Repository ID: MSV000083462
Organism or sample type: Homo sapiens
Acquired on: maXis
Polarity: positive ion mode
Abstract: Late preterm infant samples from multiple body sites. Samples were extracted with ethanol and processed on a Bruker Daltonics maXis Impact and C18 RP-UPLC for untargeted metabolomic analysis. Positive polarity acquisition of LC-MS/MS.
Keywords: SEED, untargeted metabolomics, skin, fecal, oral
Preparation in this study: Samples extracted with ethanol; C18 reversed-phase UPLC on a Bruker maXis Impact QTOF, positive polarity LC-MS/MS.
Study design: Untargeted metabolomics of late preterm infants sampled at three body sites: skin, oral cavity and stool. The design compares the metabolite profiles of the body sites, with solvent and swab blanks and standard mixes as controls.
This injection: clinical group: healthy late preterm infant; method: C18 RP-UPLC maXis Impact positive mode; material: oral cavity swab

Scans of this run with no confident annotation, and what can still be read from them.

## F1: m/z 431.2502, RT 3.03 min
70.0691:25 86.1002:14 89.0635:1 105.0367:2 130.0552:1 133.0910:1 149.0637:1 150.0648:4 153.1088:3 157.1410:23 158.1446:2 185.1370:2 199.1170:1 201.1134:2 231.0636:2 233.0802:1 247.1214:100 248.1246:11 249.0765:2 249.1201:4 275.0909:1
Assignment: The ion is C19H35N4O7+. This scan alone may not settle the call. Much of the strong signal is not assigned to this ion.

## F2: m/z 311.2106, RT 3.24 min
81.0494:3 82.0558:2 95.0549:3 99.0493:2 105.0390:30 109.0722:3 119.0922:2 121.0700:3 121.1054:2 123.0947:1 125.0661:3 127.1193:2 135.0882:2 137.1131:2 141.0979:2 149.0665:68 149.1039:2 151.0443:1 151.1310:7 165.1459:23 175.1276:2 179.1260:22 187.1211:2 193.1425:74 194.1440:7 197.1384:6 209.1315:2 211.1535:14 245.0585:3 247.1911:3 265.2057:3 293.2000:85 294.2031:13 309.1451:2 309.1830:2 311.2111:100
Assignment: Candidate ion formulas, none certain: C15H27N4O3+, score 0.51. Top candidate: [M+H]+ of C15H26N4O3. Assuming C15H27N4O3+: main product ions: 293.2000 C15H25N4O2+, 265.2057 C14H25N4O+, 211.1535 C10H19N4O+, 197.1384 C9H17N4O+. Mass differences fit H2O to 293.2000.

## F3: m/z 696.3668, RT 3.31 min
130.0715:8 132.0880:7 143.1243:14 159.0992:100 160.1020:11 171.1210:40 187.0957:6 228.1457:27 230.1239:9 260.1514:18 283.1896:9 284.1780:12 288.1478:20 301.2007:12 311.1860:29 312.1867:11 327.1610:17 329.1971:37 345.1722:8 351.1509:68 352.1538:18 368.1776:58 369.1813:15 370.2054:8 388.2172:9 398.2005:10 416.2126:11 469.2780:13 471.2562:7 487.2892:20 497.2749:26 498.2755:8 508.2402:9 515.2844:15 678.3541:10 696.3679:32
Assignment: No confident match or formula.

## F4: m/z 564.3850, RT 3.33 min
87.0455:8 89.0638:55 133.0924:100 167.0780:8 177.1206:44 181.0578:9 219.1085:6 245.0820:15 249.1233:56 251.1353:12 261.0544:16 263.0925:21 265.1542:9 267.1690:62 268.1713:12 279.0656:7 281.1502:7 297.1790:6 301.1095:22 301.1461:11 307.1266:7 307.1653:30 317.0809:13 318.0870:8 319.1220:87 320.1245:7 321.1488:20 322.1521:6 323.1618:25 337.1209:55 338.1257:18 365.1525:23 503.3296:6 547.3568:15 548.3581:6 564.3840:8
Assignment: Mass differences fit NH3 to 547.3568. Fragments with one fitting formula: 87.0455 C4H7O2+.

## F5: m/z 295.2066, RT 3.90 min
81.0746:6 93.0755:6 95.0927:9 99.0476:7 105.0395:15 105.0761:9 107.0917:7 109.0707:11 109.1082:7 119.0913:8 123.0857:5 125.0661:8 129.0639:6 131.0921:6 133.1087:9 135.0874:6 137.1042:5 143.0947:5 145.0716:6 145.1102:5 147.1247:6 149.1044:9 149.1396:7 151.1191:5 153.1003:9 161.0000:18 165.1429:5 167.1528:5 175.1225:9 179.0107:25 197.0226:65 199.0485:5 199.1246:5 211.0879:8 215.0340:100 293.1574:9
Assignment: Fragments with one fitting formula: 149.1396 C5H17N4O+, 147.1247 C5H15N4O+.

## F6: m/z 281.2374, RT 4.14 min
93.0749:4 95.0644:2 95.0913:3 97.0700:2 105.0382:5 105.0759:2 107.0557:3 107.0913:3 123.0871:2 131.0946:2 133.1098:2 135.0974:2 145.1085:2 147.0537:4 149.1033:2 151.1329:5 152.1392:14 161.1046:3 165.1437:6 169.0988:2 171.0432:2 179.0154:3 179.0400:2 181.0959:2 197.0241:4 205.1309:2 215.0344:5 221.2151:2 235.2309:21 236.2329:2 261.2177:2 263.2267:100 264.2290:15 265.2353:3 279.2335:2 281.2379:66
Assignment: Mass differences fit H2O to 263.2267, CH2O2 to 235.2309.

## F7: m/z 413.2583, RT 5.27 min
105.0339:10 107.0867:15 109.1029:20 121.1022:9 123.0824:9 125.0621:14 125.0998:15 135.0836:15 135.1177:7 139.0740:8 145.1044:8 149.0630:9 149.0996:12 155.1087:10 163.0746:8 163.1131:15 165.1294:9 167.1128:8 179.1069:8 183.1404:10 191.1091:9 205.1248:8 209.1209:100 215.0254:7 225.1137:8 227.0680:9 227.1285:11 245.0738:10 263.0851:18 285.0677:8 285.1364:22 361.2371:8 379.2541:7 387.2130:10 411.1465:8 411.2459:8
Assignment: Fragments with one fitting formula: 165.1294 C11H17O+, 155.1087 C9H15O2+, 135.1177 C10H15+, 123.0824 C8H11O+, 121.1022 C9H13+, 109.1029 C8H13+, 107.0867 C8H11+.

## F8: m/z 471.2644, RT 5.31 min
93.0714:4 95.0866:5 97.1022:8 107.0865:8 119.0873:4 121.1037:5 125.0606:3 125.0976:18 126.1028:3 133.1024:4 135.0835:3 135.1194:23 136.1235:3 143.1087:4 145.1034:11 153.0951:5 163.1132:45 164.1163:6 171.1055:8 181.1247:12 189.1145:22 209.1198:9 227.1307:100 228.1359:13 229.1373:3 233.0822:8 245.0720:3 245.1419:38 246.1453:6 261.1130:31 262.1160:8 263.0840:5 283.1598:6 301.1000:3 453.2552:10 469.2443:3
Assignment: Best ion formula, uncertain: C24H39O9+. This scan alone may not settle the call. Confidence 0.78.
Peak formulas, by exact mass: 95.0866 C7H11+; 97.1022 C7H13+; 107.0865 C8H11+; 125.0976 C8H13O+; 143.1087 C8H15O2+; 163.1132 C11H15O+; 181.1247 C11H17O2+; 189.1145 C9H17O4+; 209.1198 C12H17O3+; 227.1307 C12H19O4+; 233.0822 C13H13O4+

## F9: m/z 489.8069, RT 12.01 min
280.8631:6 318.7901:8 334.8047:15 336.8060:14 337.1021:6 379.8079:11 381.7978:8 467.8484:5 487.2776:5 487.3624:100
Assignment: Likely inorganic or metal-containing ion. Confidence 0.80.
